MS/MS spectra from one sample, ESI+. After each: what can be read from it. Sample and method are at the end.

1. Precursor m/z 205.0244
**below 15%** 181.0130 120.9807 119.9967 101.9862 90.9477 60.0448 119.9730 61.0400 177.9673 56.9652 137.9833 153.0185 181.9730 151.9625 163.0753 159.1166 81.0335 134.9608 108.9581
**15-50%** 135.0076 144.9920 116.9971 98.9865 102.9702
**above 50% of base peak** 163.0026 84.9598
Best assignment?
Reads as calcium adduct ion (CaC3H9N4O4+). Elutes at 0.2 min.

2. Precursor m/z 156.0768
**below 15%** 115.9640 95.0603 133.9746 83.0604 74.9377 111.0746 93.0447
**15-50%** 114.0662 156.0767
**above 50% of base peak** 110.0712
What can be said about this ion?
[M+H]+ of C6H9N3O2, probably histidine, NC(Cc1c[nH]cn1)C(=O)O. Elutes at 0.2 min.
Assigned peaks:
  95.0603 C5H7N2+ loss of CH3NO2
  110.0712 C5H8N3+ histidine immonium
  114.0662 C4H8N3O+ loss of C2H2O
  156.0767 C6H10N3O2+ (precursor)
Ranked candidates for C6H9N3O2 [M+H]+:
  histidine, NC(Cc1c[nH]cn1)C(=O)O 0.86
  not listed 0.14

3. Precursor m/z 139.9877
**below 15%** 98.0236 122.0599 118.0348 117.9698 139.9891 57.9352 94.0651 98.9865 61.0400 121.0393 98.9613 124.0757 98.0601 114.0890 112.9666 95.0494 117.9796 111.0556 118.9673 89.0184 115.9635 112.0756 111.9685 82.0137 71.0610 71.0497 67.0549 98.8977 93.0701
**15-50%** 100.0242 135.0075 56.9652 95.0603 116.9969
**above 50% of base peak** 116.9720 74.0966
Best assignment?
No formula scored well. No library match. Elutes at 0.2 min.

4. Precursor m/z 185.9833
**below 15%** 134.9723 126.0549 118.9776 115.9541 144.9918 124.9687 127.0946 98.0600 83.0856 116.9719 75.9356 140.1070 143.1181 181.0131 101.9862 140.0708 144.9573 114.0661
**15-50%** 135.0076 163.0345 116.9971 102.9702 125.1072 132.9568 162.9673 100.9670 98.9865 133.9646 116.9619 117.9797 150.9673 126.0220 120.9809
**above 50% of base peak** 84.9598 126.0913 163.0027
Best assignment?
Reads as inorganic or metal-containing ion. Elutes at 0.3 min.

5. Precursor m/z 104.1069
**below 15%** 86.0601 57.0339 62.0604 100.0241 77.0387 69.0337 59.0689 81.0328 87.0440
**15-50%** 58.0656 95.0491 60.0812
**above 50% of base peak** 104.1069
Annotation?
[M]+ of C5H14NO, probably Choline, C[N+](C)(C)CCO. Elutes at 0.3 min.
Assigned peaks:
  57.0339 C3H5O+ loss of C2H9N
  58.0656 C3H8N+ dimethyliminium
  60.0812 C3H10N+ protonated trimethylamine
  62.0604 C2H8NO+ loss of C3H6
  104.1069 C5H14NO+ (precursor)
Ranked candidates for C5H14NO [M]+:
  Choline, C[N+](C)(C)CCO 0.88
  not listed 0.12

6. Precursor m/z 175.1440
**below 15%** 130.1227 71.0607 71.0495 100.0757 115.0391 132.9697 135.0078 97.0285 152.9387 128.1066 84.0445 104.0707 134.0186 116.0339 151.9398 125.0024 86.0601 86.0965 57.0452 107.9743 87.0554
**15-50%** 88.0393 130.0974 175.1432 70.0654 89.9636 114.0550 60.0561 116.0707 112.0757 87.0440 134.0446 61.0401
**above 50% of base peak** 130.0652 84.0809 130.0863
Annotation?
Tentative composition C8H19N2O2+. Elutes at 0.3 min.
Assigned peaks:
  57.0452 C2H5N2+
  70.0654 C4H8N+
  71.0495 C4H7O+
  71.0607 C3H7N2+
  84.0445 C4H6NO+ loss of C4H13NO
  84.0809 C5H10N+ loss of C3H9NO2
  86.0601 C4H8NO+ loss of C4H11NO
  86.0965 C5H12N+ loss of C3H7NO2
  87.0440 C4H7O2+ loss of C4H12N2
  87.0554 C3H7N2O+ loss of C5H12O
  88.0393 C3H6NO2+ loss of C5H13N
  100.0757 C5H10NO+ loss of C3H9NO
  104.0707 C4H10NO2+ loss of C4H9N
  112.0757 C6H10NO+ loss of C2H9NO
  116.0707 C5H10NO2+ loss of C3H9N
  128.1066 C7H14NO+ loss of CH5NO
  130.0863 C6H12NO2+ loss of C2H7N
  130.1227 C7H16NO+ loss of CH3NO
  175.1432 C8H19N2O2+ (precursor)

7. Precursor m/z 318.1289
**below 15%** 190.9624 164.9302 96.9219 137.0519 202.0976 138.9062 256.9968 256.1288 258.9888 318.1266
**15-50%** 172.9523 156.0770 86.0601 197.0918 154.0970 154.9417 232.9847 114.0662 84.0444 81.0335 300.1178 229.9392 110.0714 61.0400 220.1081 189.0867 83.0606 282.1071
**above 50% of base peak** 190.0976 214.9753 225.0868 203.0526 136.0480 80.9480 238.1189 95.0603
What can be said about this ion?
Tentative composition C12H20N3O7+. Elutes at 0.3 min.
Assigned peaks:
  81.0335 C5H5O+
  83.0606 C4H7N2+
  84.0444 C4H6NO+
  86.0601 C4H8NO+
  95.0603 C5H7N2+
  110.0714 C5H8N3+
  114.0662 C4H8N3O+
  154.0970 C7H12N3O+
  156.0770 C6H10N3O2+
  189.0867 C7H13N2O4+
  190.0976 C10H12N3O+
  197.0918 C9H13N2O3+
  202.0976 C11H12N3O+
  203.0526 C6H9N3O5+•
  220.1081 C11H14N3O2+ loss of CH6O5
  225.0868 C10H13N2O4+ loss of C2H7NO3
  238.1189 C11H16N3O3+ loss of CH4O4
  256.1288 C11H18N3O4+ loss of CH2O3
  282.1071 C12H16N3O5+ loss of 2 H2O
  300.1178 C12H18N3O6+ loss of H2O
  318.1266 C12H20N3O7+ (precursor)

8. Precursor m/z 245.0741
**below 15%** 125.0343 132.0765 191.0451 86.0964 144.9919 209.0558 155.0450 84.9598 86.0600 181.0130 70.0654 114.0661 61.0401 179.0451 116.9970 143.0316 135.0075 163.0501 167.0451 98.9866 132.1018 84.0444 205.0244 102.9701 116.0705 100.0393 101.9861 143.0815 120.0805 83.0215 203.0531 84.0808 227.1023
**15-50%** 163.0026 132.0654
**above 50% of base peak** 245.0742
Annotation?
Ion formula C7H14N2NaO6+; adduct and structure open. Another ion of the same compound would help confirm this. Elutes at 0.3 min.

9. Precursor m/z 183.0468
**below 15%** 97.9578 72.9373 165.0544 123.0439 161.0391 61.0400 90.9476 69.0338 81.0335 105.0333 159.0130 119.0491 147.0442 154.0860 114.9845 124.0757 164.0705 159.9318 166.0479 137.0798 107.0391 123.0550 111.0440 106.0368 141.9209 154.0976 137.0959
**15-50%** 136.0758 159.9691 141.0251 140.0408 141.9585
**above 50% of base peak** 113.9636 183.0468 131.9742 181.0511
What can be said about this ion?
Reads as iron adduct ion (FeC8H15O+). Elutes at 0.3 min.

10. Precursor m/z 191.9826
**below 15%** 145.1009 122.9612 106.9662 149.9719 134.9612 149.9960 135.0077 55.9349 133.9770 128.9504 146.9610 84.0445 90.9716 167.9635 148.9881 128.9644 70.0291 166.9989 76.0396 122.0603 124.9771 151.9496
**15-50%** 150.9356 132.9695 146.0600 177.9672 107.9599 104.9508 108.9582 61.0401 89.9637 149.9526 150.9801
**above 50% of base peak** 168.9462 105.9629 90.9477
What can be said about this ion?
Reads as inorganic or metal-containing ion. Elutes at 0.3 min.

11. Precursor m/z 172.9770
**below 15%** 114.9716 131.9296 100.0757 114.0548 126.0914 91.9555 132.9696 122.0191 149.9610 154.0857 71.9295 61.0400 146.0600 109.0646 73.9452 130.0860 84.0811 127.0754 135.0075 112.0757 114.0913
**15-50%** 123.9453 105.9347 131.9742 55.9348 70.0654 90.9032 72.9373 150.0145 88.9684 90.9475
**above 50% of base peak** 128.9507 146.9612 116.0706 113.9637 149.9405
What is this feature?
Reads as inorganic or metal-containing ion. Elutes at 0.3 min.

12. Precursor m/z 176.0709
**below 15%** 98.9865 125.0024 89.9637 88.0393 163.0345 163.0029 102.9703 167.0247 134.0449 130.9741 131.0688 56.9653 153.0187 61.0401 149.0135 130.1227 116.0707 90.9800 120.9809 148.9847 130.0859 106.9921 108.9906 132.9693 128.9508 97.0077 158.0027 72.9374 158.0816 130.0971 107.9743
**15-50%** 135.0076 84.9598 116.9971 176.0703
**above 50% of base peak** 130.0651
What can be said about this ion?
Tentatively Indole-3-acetic acid, O=C(O)Cc1c[nH]c2ccccc12 (C10H9NO2, [M+H]+). Elutes at 0.3 min.
Assigned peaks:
  88.0393 C3H6NO2+ loss of C7H4
  130.0651 C9H8N+ loss of CH2O2
  176.0703 C10H10NO2+ (precursor)
Ranked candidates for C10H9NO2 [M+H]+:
  Indole-3-acetic acid, O=C(O)Cc1c[nH]c2ccccc12 0.53
  not listed 0.47

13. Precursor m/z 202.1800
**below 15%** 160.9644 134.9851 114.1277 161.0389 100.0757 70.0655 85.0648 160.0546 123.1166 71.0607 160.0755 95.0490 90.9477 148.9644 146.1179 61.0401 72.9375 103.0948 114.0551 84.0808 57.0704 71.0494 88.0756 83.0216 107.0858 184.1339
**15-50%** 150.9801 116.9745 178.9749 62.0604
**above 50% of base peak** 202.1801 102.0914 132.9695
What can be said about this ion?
Tentatively 4-Hydroxy-1-(2-hydroxyethyl)-2,2,6,6-tetramethylpiperidine, CC1(C)CC(O)CC(C)(C)N1CCO (C11H23NO2, [M+H]+). Elutes at 0.3 min.

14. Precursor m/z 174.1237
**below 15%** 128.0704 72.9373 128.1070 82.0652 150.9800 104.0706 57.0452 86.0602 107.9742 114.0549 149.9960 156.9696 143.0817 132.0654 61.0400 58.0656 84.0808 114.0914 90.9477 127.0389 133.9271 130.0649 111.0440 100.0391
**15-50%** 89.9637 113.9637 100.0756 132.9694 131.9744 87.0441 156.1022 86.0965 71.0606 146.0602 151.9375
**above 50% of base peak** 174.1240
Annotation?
Ion formula C7H16N3O2+; adduct and structure open. This scan alone may not settle the call. Elutes at 0.4 min.

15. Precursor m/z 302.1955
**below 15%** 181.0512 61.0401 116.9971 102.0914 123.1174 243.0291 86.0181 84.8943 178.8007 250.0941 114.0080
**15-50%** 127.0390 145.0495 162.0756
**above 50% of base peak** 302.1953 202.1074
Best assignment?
Tentative composition C15H28NO5+. This scan alone may not settle the call. Elutes at 0.4 min.
Assigned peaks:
  102.0914 C5H12NO+
  123.1174 C9H15+
  127.0390 C6H7O3+
  145.0495 C6H9O4+
  162.0756 C6H12NO4+
  202.1074 C9H16NO4+
  302.1953 C15H28NO5+ (precursor)
Ranked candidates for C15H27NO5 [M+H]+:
  CC1(C)CC(O)CC(C)(C)N1CCOC(=O)CCC(=O)O 0.36
  CC1(C)CC(OC(=O)CCC(=O)O)CC(C)(C)N1CCO 0.03
  not listed 0.61

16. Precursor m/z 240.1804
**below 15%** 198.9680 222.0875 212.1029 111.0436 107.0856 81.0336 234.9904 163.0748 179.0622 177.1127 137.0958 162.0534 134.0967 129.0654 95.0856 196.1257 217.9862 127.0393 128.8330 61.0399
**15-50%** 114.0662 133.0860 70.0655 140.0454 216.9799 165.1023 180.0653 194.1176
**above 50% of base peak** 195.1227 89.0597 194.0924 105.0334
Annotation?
Ion formula C10H26NO5+; adduct and structure open. This scan alone may not settle the call. Elutes at 0.5 min.

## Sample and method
Mass spectrometer: Q Exactive
Method: C18 RP-UHPLC, positive mode, Q Exactive
Run type: blank
Dataset: IIN - Seed Urine Data
